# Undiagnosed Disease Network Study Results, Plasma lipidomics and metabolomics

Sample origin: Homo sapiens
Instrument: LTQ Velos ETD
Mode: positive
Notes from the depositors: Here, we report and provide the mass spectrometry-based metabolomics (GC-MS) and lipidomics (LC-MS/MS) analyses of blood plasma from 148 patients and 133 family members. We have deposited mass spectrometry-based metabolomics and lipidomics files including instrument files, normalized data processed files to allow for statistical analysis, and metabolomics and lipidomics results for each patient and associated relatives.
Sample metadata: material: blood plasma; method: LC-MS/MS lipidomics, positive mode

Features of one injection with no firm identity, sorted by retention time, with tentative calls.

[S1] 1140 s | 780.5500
96.8867(5)|146.9814(67) "C2H5NaO4P+"|189.0402(6)|210.9634(6) "C4H4O8P+"|220.1992(5)|272.1656(5)|429.7790(6)|460.5203(5)|520.9944(6)|575.5011(42)|597.4841(100)|669.4795(7) "C36H71NaO7P+"|721.4791(69) "C39H71NaO8P+"|780.5484(36) "C42H80NNaO8P+ precursor"
Likely formula C42H80NO8P ([M+Na]+, ion C42H80NNaO8P+).

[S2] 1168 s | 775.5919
592.6078(17)|715.8779(11)|716.5938(100) "C41H83NO6P+"
Ion formula probably C42H84N2O8P+. A better scan would help confirm this.

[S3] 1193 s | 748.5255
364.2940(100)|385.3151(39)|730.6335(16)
Ion formula probably C43H75NO7P+. A better scan would help confirm this.

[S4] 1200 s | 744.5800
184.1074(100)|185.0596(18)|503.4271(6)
Ion formula probably C42H81NO7P+. The selected precursor is its M+2 isotope peak.

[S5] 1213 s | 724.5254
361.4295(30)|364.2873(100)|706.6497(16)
Ion formula probably C41H75NO7P+. A better scan would help confirm this.

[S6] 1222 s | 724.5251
361.3168(29)|364.2846(100) "C22H38NO3+"|706.5917(16)
Ion formula probably C41H75NO7P+. Likely class: Glycerophospholipids. A better scan would help confirm this.

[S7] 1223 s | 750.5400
361.3471(22) "C25H45O+"|364.3103(36)|387.3515(18)|390.3354(100) "C25H44NO2+"|609.5930(4)|732.6255(20)
Ion formula probably C43H77NO7P+. A better scan would help confirm this.

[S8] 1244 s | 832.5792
146.9817(40) "C2H5NaO4P+"|341.3048(8) "C21H41O3+"|489.2361(5) "C25H39NaO6P+"|627.5339(14) "C41H71O4+"|649.5157(100)|773.5070(16) "C43H75NaO8P+"|832.5782(5) "C46H84NNaO8P+ precursor"
A weak lead: PC 38:4, C46H84NO8P, [M+Na]+.

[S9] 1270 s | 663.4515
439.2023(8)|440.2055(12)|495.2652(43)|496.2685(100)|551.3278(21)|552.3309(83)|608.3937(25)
[M+H]+ of C42H63O4P, probably Tris(2,4-di-tert-butylphenyl)phosphate, CC(C)(C)c1ccc(OP(=O)(Oc2ccc(C(C)(C)C)cc2C(C)(C)C)Oc2ccc(C(C)(C)C)cc2C(C)(C)C)c(C(C)(C)C)c1.

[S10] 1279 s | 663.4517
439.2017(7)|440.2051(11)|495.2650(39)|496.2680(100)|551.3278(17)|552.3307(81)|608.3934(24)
[M+H]+ of C42H63O4P, probably Tris(2,4-di-tert-butylphenyl)phosphate, CC(C)(C)c1ccc(OP(=O)(Oc2ccc(C(C)(C)C)cc2C(C)(C)C)Oc2ccc(C(C)(C)C)cc2C(C)(C)C)c(C(C)(C)C)c1. Some main peaks are unassigned, so the spectrum may be mixed.

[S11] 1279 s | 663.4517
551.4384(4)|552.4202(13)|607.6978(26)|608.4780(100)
Ion formula C42H64O4P+; adduct and structure open. A better scan would help confirm this.

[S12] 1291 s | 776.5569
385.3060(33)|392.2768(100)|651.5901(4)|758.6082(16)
Ion formula probably C45H79NO7P+. A better scan would help confirm this.

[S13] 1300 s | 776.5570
385.3312(31) "C23H45O4+"|392.3190(100)|758.6422(15)
Ion formula C45H79NO7P+; adduct and structure open. A better scan would help confirm this.

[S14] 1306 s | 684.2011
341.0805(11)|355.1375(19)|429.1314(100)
Likely siloxane background ion. A better scan would help confirm this.

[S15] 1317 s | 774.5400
120.9659(14)|164.0081(17)|184.0730(100) "C5H15NO4P+"|185.0767(18)|186.0775(5)|307.2991(8) "C21H39O+"|463.2211(10)|633.5212(17)|731.4976(16) "C43H72O7P+"
Ion formula probably C45H77NO7P+. A better scan would help confirm this.

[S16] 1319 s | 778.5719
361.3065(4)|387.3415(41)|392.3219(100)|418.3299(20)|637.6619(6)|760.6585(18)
Ion formula probably C45H81NO7P+. A better scan would help confirm this.

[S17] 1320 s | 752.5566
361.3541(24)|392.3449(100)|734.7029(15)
Ion formula C43H79NO7P+; adduct and structure open. A better scan would help confirm this.

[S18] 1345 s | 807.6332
146.9818(11) "C2H5NaO4P+"|624.5683(100)|748.5613(39) "C42H80NNaO6P+"
A weak lead: SM 40:2;O2, C45H89N2O6P, [M+Na]+.

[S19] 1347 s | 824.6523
184.0284(100) "C8H9O3P+•"|641.5906(5)|764.6556(37)|765.6086(61)|794.4623(5)|795.2997(7)
Ion formula probably C48H91NO7P+. A better scan would help confirm this.

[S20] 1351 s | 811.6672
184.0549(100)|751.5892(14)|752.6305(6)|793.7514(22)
Ion formula probably C47H92N2O6P+. A better scan would help confirm this. Some main peaks are unassigned, so the spectrum may be mixed.

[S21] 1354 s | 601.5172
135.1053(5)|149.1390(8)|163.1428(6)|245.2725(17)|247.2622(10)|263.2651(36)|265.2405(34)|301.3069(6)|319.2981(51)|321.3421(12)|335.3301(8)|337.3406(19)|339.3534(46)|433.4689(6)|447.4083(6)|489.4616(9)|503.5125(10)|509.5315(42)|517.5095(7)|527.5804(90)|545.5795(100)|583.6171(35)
Ion formula probably C39H69O4+.

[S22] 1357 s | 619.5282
95.0851(33) "C7H11+"|97.1009(19) "C7H13+"|109.1009(30) "C8H13+"|111.1165(13) "C8H15+"|121.1009(21) "C9H13+"|123.1166(20) "C9H15+"|133.1009(11) "C10H13+"|135.1166(21) "C10H15+"|137.1323(11) "C10H17+"|147.1166(10) "C11H15+"|149.1324(14) "C11H17+"|151.1479(10) "C11H19+"|161.1322(10) "C12H17+"|163.1480(9) "C12H19+"|263.2370(11) "C18H31O+"|337.2730(10) "C21H37O3+"|339.2886(10) "C21H39O3+"|509.4708(11) "C36H61O+"|527.4814(72) "C36H63O2+"|545.4920(71) "C36H65O3+"|601.5182(49) "C39H69O4+"|619.5281(100) "C39H71O5+ precursor"
Likely formula C39H70O5 ([M+H]+, ion C39H71O5+).
